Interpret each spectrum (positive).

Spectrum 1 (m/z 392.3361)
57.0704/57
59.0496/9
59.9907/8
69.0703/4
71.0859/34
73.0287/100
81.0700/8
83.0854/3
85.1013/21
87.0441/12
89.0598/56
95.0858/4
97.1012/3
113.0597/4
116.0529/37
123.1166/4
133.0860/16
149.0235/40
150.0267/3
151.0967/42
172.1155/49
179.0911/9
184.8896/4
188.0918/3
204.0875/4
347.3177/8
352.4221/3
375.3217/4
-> Peaks explained: 151.0967 C6H15O4+, 87.0441 C4H7O2+, 85.1013 C6H13+, 73.0287 C3H5O2+, 71.0859 C5H11+, 57.0704 C4H9+. Likely formula C21H42O5 ([M+NH4]+, ion C21H46NO5+). (p = 0.76). Observed at 321 s.
Structure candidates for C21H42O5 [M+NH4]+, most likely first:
0.17 CCCCCCCCCCCCCCOCCOCCOCCOC=O (in silico)
0.83 other

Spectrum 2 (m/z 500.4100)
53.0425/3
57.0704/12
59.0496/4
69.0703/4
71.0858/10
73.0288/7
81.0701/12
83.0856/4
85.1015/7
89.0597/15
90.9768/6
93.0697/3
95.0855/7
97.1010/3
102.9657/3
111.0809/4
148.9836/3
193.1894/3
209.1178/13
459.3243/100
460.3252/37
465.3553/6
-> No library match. No formula scored well. Low-mass fragments fit 89.0597 C4H9O2+, 81.0701 C6H9+, 57.0704 C4H9+. Observed at 328 s.

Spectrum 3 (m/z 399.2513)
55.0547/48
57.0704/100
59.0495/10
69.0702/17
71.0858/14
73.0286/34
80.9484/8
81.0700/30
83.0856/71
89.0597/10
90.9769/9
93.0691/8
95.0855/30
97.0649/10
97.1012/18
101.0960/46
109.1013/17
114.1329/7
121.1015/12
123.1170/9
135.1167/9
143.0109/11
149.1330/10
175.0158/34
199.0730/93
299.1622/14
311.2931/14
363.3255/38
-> [M+H]+ of C18H39O7P, probably Tri(butoxyethyl)phosphate, CCCCOCCOP(=O)(OCCOCCCC)OCCOCCCC. (p = 0.83). Observed at 324 s.
Structure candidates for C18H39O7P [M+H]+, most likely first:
0.83 Tri(butoxyethyl)phosphate, CCCCOCCOP(=O)(OCCOCCCC)OCCOCCCC
0.17 other

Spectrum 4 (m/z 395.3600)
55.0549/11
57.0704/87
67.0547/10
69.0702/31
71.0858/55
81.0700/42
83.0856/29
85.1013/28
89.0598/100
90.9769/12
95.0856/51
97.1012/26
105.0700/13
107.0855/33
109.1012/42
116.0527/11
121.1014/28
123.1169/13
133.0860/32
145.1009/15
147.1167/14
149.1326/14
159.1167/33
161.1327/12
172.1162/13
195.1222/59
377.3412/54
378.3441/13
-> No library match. No formula scored well. Low-mass fragments fit 89.0598 C4H9O2+, 71.0858 C5H11+, 57.0704 C4H9+. Observed at 324 s.

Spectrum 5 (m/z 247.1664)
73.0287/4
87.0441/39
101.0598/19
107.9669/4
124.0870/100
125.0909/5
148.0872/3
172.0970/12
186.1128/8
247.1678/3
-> Ion formula probably C12H19N6+. This ion alone may not settle the call. (p = 0.57). Observed at 324 s.

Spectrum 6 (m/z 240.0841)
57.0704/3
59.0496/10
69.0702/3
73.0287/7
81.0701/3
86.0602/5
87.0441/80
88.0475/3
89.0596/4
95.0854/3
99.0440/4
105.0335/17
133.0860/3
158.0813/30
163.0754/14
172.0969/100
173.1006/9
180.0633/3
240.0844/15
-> Ion formula probably C9H15NNaO5+. This ion alone may not settle the call. (p = 0.72). Observed at 319 s.

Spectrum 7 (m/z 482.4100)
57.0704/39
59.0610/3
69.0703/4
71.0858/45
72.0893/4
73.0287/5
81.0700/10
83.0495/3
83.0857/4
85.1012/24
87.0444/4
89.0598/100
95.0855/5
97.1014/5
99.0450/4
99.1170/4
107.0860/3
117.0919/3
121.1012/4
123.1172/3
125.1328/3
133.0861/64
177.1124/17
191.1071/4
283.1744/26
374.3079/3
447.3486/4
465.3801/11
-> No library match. No formula scored well. Low-mass fragments fit 89.0598 C4H9O2+, 71.0858 C5H11+, 57.0704 C4H9+. Observed at 322 s.

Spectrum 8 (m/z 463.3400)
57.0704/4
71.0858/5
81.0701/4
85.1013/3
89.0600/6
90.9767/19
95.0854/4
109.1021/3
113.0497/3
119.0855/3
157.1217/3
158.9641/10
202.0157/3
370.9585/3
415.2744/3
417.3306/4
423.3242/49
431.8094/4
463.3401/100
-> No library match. No formula scored well. Low-mass fragments fit 89.0600 C4H9O2+, 71.0858 C5H11+, 57.0704 C4H9+. Observed at 327 s.

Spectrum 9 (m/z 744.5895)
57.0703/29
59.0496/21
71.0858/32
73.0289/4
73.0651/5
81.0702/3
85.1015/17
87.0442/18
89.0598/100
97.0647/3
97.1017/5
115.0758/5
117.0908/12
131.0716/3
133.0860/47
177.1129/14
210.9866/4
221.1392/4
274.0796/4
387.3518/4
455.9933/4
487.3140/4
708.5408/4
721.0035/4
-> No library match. No formula scored well. Low-mass fragments fit 89.0598 C4H9O2+, 71.0858 C5H11+, 57.0703 C4H9+. Observed at 322 s.

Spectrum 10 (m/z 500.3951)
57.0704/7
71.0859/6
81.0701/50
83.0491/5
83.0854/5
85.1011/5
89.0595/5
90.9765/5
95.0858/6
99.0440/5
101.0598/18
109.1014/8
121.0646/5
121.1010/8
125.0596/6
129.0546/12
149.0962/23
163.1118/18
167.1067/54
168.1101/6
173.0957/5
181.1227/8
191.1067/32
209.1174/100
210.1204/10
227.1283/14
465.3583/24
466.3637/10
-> Likely formula C28H50O6 ([M+NH4]+, ion C28H54NO6+). This scan alone may not settle the call. (p = 0.84). Observed at 325 s.

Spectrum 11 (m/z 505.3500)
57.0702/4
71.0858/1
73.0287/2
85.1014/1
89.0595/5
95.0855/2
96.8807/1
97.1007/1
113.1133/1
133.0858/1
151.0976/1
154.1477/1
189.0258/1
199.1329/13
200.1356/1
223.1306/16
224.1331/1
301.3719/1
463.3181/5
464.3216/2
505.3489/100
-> Ion formula probably C30H49O6+. This scan alone may not settle the call. (p = 0.75). Observed at 326 s.

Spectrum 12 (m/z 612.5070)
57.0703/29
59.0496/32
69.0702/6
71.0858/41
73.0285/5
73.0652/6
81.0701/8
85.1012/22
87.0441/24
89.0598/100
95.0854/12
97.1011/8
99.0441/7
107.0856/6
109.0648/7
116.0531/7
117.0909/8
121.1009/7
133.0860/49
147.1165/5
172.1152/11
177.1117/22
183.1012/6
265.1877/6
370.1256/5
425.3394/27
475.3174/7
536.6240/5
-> Likely formula C32H66O9 ([M+NH4]+, ion C32H70NO9+). (p = 0.82). Observed at 325 s.
Structure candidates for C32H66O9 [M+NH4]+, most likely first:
0.47 CCCCCCCCCCCCCCCCOCCOCCOCCOCCOCCOCCOCCOCCO
0.53 other

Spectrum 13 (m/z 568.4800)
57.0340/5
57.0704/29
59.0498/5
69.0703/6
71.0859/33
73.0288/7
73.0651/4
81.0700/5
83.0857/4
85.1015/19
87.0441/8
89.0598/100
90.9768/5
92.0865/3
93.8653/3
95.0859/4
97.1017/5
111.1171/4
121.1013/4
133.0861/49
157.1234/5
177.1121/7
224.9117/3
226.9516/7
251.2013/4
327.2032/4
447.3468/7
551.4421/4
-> Fragments: 71.0859 C5H11+, 57.0704 C4H9+. Tentatively CCCCCCCCCCCCCCCCOCCOCCOCCOCCOCCOCCOCCO or a related isomer (C30H62O8, [M+NH4]+). Likely class: Organooxygen compounds. (p = 0.64). Observed at 325 s.
Structure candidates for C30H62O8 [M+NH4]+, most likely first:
0.64 CCCCCCCCCCCCCCCCOCCOCCOCCOCCOCCOCCOCCO
0.36 other

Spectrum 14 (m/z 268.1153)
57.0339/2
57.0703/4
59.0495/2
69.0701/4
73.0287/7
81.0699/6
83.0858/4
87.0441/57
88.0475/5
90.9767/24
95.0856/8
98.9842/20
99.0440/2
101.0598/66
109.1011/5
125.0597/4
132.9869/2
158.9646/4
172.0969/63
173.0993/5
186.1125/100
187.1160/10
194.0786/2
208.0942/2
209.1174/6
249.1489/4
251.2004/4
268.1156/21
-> Likely formula C11H19NO5 ([M+Na]+, ion C11H19NNaO5+). This ion alone may not settle the call. (p = 0.72). Observed at 320 s.

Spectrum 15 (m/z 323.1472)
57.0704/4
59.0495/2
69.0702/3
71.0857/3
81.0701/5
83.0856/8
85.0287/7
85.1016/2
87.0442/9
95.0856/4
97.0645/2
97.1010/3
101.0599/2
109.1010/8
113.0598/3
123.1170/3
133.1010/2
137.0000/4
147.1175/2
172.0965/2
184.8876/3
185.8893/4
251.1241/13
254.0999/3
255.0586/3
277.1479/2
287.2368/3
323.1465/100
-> Ion formula probably C15H24NaO6+. This scan alone may not settle the call. (p = 0.68). Observed at 323 s.

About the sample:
Organism or sample type: Homo sapiens
Acquired on: Q Exactive
Extract: ethanol-water (9:1)
Time: day 4
Method: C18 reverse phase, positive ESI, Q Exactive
Material: oral cavity swab
MassIVE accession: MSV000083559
